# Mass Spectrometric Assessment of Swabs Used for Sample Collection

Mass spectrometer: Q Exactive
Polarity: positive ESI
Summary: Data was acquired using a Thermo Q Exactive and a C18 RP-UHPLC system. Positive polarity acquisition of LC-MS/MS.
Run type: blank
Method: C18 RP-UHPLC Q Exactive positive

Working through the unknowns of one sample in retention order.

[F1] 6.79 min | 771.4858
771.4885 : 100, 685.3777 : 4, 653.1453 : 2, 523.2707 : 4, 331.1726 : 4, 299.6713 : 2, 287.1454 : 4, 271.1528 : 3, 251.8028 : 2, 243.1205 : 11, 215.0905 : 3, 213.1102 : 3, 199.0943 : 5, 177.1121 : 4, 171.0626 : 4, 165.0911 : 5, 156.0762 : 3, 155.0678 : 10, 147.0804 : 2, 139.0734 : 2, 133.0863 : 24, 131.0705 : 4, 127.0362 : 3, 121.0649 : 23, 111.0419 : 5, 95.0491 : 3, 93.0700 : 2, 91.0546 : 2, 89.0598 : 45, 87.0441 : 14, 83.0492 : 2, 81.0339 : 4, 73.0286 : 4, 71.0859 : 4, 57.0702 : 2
Tentatively CCCCCCCCCc1ccc(OCCOCCOCCOCCOCCOCCOCCOCCOCCOCCOCCOCCO)cc1 or a related isomer (C39H72O13, [M+Na]+). This ion alone may not settle the call.
Fragment ions: m/z 57.0702 C4H9+; m/z 71.0859 C5H11+; m/z 73.0286 C3H5O2+; m/z 81.0339 C5H5O+; m/z 83.0492 C5H7O+; m/z 87.0441 C4H7O2+; m/z 89.0598 C4H9O2+; m/z 91.0546 C7H7+; m/z 93.0700 C7H9+; m/z 95.0491 C6H7O+; m/z 111.0419 C4H8NaO2+; m/z 121.0649 C8H9O+; m/z 127.0362 C4H8NaO3+; m/z 131.0705 C6H11O3+; m/z 133.0863 C6H13O3+; m/z 139.0734 C6H12NaO2+; m/z 147.0804 C10H11O+; m/z 155.0678 C6H12NaO3+; m/z 165.0911 C10H13O2+; m/z 171.0626 C6H12NaO4+; m/z 177.1121 C8H17O4+; m/z 199.0943 C8H16NaO4+; m/z 213.1102 C9H18NaO4+; m/z 243.1205 C10H20NaO5+; m/z 271.1528 C12H24NaO5+; m/z 287.1454 C12H24NaO6+; m/z 331.1726 C14H28NaO7+; m/z 523.2707 C22H44NaO12+; m/z 685.3777 C33H58NaO13+ (loss of C6H14); m/z 771.4885 C39H72NaO13+ precursor

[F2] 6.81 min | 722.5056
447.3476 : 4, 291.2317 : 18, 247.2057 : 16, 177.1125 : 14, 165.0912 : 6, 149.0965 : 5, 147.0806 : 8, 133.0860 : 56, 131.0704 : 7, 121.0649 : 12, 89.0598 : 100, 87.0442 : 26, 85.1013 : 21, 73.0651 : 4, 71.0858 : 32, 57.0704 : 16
Tentatively CCCCCCCCCc1ccc(OCCOCCOCCOCCOCCOCCOCCOCCOCCOCCOCCO)cc1 or a related isomer (C37H68O12, [M+NH4]+).
Fragment ions: m/z 57.0704 C4H9+; m/z 71.0858 C5H11+; m/z 73.0651 C4H9O+; m/z 85.1013 C6H13+; m/z 87.0442 C4H7O2+; m/z 89.0598 C4H9O2+; m/z 121.0649 C8H9O+; m/z 131.0704 C6H11O3+; m/z 133.0860 C6H13O3+; m/z 147.0806 C10H11O+; m/z 149.0965 C10H13O+; m/z 165.0912 C10H13O2+; m/z 177.1125 C8H17O4+; m/z 247.2057 C17H27O+; m/z 291.2317 C19H31O2+
Ranked candidates for C37H68O12 [M+NH4]+: CCCCCCCCCc1ccc(OCCOCCOCCOCCOCCOCCOCCOCCOCCOCCOCCO)cc1 (0.37); CCCCCCC(C)(C)c1ccc(OCCOCCOCCOCCOCCOCCOCCOCCOCCOCCOCCO)cc1 (0.11); CCC(C)CCC(CC)c1ccc(OCCOCCOCCOCCOCCOCCOCCOCCOCCOCCOCCO)cc1 (0.06); other (0.46)

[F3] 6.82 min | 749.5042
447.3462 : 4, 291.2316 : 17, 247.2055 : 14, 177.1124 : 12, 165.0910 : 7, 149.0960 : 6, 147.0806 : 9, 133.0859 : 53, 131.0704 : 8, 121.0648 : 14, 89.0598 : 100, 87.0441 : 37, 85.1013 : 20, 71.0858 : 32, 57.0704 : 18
Tentatively CCCCCCCCCc1ccc(OCCOCCOCCOCCOCCOCCOCCOCCOCCOCCOCCOCCO)cc1 or a related isomer (C39H72O13, [M+H]+).
Fragment ions: m/z 57.0704 C4H9+; m/z 71.0858 C5H11+; m/z 85.1013 C6H13+; m/z 87.0441 C4H7O2+; m/z 89.0598 C4H9O2+; m/z 121.0648 C8H9O+; m/z 131.0704 C6H11O3+; m/z 133.0859 C6H13O3+; m/z 147.0806 C10H11O+; m/z 149.0960 C10H13O+; m/z 165.0910 C10H13O2+; m/z 177.1124 C8H17O4+; m/z 247.2055 C17H27O+; m/z 291.2316 C19H31O2+
Ranked candidates for C39H72O13 [M+H]+: CCCCCCCCCc1ccc(OCCOCCOCCOCCOCCOCCOCCOCCOCCOCCOCCOCCO)cc1 (0.38); other (0.62)
